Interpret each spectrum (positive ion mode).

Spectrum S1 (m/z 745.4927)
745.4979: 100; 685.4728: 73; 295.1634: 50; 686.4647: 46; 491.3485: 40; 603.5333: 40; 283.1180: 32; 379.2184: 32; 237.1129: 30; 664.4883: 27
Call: Losses from the precursor: C2H4O2 to 685.4728. Observed at 8.5 min.

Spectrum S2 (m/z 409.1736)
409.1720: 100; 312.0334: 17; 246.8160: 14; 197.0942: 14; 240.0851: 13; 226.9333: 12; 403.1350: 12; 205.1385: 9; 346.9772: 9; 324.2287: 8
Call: Ion formula probably C21H26N2NaO5+. Another ion of the same compound would help confirm this. Observed at 5.3 min.

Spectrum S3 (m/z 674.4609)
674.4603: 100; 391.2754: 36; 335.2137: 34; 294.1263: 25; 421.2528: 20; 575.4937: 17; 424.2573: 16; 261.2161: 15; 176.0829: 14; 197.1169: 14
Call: Not annotated. Observed at 8.7 min.

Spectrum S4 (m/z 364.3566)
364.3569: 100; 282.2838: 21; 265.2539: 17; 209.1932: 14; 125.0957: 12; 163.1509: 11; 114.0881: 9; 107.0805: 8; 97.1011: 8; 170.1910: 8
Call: By mass alone: 170.1910 C11H24N+, 107.0805 C3H11N2O2+, 97.1011 C7H13+. Observed at 8.4 min.

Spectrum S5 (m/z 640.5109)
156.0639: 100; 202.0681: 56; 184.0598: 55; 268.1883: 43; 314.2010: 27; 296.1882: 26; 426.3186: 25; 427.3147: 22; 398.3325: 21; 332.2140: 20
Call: Ion formula probably C37H70NO7+. This scan alone may not settle the call. Observed at 9.4 min.

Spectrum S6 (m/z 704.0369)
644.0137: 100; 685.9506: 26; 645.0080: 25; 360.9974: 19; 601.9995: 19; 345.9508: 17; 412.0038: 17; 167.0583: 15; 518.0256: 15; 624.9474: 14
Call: Losses from the precursor: C2H4O2 to 644.0137. Observed at 4.7 min.

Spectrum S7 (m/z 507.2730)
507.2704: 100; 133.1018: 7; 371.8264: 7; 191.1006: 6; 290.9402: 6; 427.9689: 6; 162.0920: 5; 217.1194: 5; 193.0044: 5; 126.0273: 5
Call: Ion formula probably C29H40NaO6+. Another ion of the same compound would help confirm this. Observed at 7.1 min.

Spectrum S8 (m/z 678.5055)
523.4731: 100 [C33H63O4+]; 524.4744: 42; 617.3994: 12; 525.4838: 11; 581.2433: 9; 109.0974: 9; 535.4708: 8 [C34H63O4+]; 637.2919: 8; 504.2651: 7; 676.4080: 7
Call: C36H73NO8P+; most likely C36H69O8P as [M+NH4]+. No structure assigned. Observed at 7.6 min.

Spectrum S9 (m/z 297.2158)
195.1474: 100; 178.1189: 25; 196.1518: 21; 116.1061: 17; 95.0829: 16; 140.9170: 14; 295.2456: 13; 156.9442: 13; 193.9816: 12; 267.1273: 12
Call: Ion formula probably C16H29N2O3+. This scan alone may not settle the call. Observed at 4.5 min.

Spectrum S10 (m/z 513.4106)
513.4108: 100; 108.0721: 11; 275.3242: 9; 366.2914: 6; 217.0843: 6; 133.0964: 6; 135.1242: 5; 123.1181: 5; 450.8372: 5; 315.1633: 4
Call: By mass alone: 133.0964 C5H13N2O2+, 123.1181 C9H15+. Observed at 8.6 min.

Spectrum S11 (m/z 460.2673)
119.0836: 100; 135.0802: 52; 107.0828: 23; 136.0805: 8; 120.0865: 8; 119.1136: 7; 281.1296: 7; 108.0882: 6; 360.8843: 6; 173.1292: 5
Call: The ion is C26H38NO6+. This scan alone may not settle the call. Much of the strong signal is not assigned to this ion. Observed at 5.4 min.

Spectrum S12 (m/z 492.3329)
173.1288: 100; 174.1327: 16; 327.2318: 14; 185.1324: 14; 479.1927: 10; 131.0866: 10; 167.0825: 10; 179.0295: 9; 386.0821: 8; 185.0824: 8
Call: Ion formula probably C28H46NO6+. Another ion of the same compound would help confirm this. Much of the strong signal is not assigned to this ion. Observed at 7.3 min.

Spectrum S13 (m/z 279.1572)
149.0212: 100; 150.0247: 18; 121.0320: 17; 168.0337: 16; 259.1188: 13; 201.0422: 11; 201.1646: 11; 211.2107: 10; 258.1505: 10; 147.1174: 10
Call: The ion is C16H23O4+. This scan alone may not settle the call. Much of the strong signal is not assigned to this ion. Observed at 6.4 min.

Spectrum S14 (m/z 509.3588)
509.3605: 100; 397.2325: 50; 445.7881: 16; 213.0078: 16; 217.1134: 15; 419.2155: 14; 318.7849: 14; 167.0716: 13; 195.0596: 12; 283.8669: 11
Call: Ion formula probably C31H50NaO4+. Another ion of the same compound would help confirm this. Observed at 9.1 min.

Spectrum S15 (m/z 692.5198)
537.4827: 100; 538.4882: 58; 535.4739: 13 [C34H63O4+]; 539.4896: 11; 313.2796: 10; 299.2589: 9 [C18H35O3+]; 520.3335: 8; 644.3335: 8; 229.0948: 7; 408.1953: 7
Call: C37H75NO8P+; most likely C37H71O8P as [M+NH4]+. No structure assigned. Likely class: Glycerophospholipids. Observed at 8.5 min.

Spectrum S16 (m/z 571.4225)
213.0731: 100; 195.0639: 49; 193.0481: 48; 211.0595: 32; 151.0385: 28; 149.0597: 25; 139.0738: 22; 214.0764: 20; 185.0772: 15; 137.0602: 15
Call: Ion formula probably C32H59O8+. Another ion of the same compound would help confirm this. Observed at 8.7 min.

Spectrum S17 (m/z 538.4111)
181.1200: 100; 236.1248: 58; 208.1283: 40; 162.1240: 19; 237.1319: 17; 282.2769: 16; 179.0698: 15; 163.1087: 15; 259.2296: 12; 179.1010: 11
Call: Ion formula probably C31H56NO6+. This scan alone may not settle the call. Much of the strong signal is not assigned to this ion. Observed at 8.3 min.

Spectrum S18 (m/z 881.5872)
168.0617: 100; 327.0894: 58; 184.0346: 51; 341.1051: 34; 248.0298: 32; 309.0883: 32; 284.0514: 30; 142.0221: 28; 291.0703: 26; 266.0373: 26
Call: Ion formula probably C56H81O8+. Another ion of the same compound would help confirm this. Observed at 7.6 min.

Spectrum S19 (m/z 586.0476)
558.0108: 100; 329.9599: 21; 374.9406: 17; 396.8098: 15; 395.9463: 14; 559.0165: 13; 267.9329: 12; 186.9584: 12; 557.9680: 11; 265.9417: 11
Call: Candidate ion formulas, none certain: C15H23N3NaO16P2+ (64% of fragment height). Observed at 2.2 min.

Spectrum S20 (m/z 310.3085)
228.2309: 100 [C14H30NO+ (C6H10 lost)]; 310.3053: 24; 229.2363: 16; 229.2198: 10; 270.2721: 9; 116.0931: 6; 180.1793: 6; 97.0575: 5; 294.1428: 5; 226.2306: 5
Call: C20H40NO+; most likely C20H39NO as [M+H]+. No structure assigned. This scan alone may not settle the call. Observed at 7.8 min.
Structure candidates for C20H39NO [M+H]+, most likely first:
  N-cyclohexyltetradecanamide, CCCCCCCCCCCCCC(=O)NC1CCCCC1 42%
  something else 58%

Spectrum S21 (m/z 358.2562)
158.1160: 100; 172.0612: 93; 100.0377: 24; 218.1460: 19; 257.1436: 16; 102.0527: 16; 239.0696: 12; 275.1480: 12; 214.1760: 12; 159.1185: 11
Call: Ion formula probably C19H36NO5+. This scan alone may not settle the call. Much of the strong signal is not assigned to this ion. Observed at 6.5 min.

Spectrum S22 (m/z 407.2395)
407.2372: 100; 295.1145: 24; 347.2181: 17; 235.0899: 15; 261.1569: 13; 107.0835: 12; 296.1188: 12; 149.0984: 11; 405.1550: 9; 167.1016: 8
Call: Ion formula probably C21H36NaO6+. Observed at 6.6 min.

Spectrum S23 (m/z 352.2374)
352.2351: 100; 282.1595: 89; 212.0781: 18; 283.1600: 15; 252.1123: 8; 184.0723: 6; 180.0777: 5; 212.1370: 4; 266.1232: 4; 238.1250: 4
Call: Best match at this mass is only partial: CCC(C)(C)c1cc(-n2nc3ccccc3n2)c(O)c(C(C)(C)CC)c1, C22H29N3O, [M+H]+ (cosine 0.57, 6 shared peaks). Observed at 8.8 min.

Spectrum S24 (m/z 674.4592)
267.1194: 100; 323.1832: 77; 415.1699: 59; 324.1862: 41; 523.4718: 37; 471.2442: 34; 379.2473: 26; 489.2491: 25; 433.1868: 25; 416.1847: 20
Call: Ion formula probably C39H64NO8+. Another ion of the same compound would help confirm this. Observed at 7.5 min.

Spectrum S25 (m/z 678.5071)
523.4702: 100 [C33H63O4+]; 524.4673: 22 [C32H62NO4+]; 123.1156: 16 [C9H15+]; 523.5676: 12; 620.1861: 10; 377.1691: 10; 109.0966: 10; 461.2430: 9; 525.4833: 9; 435.2335: 8
Call: Ion formula probably C36H73NO8P+. Observed at 7.1 min.

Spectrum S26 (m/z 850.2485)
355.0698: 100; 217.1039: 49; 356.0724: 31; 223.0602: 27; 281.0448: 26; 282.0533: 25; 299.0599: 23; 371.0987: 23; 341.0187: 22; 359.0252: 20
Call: Likely siloxane background ion. This scan alone may not settle the call. Observed at 9.5 min.

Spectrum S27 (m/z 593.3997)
593.4001: 100 [C32H58NaO8+ precursor]; 481.2788: 34 [C24H42NaO8+]; 213.0734: 28 [C8H14NaO5+]; 591.3873: 26; 195.0655: 24 [C10H11O4+]; 479.2612: 19 [C24H40NaO8+]; 480.2704: 14 [C24H41NaO8+•]; 211.0591: 13; 533.3824: 12 [C30H54NaO6+ (C2H4O2 lost)]; 193.0463: 10 [C8H10NaO4+]
Call: Ion formula probably C32H58NaO8+. This scan alone may not settle the call. Observed at 8.7 min.
Structure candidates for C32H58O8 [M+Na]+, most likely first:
  tris(2-ethylhexyl) 2-acetyloxypropane-1,2,3-tricarboxylate, CCCCC(CC)COC(=O)CC(CC(=O)OCC(CC)CCCC)(OC(C)=O)C(=O)OCC(CC)CCCC 30%
  something else 70%

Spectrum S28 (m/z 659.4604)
659.4628: 100 [C36H64N2NaO7+ precursor]; 599.4476: 34; 223.1448: 11; 269.1535: 11; 353.2041: 10; 444.3257: 10 [C28H44O4+•]; 417.2737: 10; 600.4448: 9 [C34H61N2NaO5+•]; 239.0865: 8; 547.3318: 8 [C28H48N2NaO7+]
Call: Ion formula probably C36H64N2NaO7+. The call may need more than this one scan. Observed at 8.6 min.

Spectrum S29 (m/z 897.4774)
563.2255: 100 [C32H35O9+]; 619.2904: 73 [C36H43O9+]; 675.3549: 35 [C40H51O9+]; 620.2977: 33 [C36H44O9+•]; 564.2307: 32; 163.1135: 27; 415.1717: 25 [C30H23O2+]; 676.3594: 20 [C40H52O9+•]; 711.2888: 19; 107.0502: 13 [C7H7O+]
Call: Ion formula probably C53H69O12+. Observed at 9.2 min.
Structure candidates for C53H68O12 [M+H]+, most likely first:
  CC(C)(C)c1cc(CCC(=O)OCC(COC(=O)CCc2ccc(O)cc2)(COC(=O)CCc2ccc(O)cc2)COC(=O)CCc2cc(C(C)(C)C)c(O)c(C(C)(C)C)c2)ccc1O (in silico) 14%
  something else 86%

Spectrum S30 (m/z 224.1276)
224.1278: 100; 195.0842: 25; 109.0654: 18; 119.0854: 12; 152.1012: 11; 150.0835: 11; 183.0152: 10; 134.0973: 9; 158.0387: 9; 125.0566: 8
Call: Ion formula probably C12H18NO3+. This scan alone may not settle the call. Observed at 3.7 min.

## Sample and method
Sample origin: Trachymyrmex septentrionalis fungus garden (with Leucoagaricus fungus)
Instrument: maXis
Setting: North Carolina (colony collection site)
Extract: dichloromethane-methanol 2:1
Material: fungus garden
Method: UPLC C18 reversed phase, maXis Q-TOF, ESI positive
Health: healthy
Latitude and longitude as deposited: 34.41 N, 78.98 W
Study: Fungus-growing T. septentrionalis Gardens Extracts LC-MS/MS
